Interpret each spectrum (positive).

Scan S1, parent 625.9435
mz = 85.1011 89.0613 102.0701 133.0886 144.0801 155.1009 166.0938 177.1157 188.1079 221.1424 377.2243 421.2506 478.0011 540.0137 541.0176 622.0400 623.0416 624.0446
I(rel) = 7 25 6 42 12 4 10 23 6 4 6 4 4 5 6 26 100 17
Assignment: Low-mass fragments fit 89.0613 C4H9O2+, 85.1011 C6H13+. Often a marker: 89.0613 (polyethylene glycol unit); isomers are possible. Formula: undetermined. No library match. Eluted at 8.5 min.

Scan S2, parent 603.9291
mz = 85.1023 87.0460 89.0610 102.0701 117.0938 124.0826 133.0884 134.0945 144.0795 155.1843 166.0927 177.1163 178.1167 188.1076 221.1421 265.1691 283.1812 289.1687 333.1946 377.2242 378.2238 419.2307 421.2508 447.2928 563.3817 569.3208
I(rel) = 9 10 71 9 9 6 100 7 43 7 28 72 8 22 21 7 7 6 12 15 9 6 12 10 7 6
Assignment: Low-mass fragments fit 89.0610 C4H9O2+, 87.0460 C4H7O2+, 85.1023 C6H13+. Often a marker: 89.0610 (polyethylene glycol unit); isomers are possible. Formula: undetermined. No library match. Eluted at 8.5 min.

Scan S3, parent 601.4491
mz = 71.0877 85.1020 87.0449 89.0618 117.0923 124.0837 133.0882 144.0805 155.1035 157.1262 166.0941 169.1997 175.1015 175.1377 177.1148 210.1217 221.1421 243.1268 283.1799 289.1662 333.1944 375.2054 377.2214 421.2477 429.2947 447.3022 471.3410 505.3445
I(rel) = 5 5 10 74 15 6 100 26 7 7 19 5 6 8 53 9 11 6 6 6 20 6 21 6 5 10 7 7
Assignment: Low-mass fragments fit 89.0618 C4H9O2+, 87.0449 C4H7O2+, 85.1020 C6H13+. Often a marker: 89.0618 (polyethylene glycol unit); isomers are possible. Formula: undetermined. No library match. Eluted at 8.5 min.

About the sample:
Source given for the study: food metagenome
Mass spectrometer: maXis
Preparation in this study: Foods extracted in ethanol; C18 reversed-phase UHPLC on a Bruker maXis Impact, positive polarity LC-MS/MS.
This injection: extract: ethanol; material: food; method: C18 RP-UHPLC, positive mode, maXis Impact; dose: 1x dilution
Study: FOOD Project - Plate 1
Keywords: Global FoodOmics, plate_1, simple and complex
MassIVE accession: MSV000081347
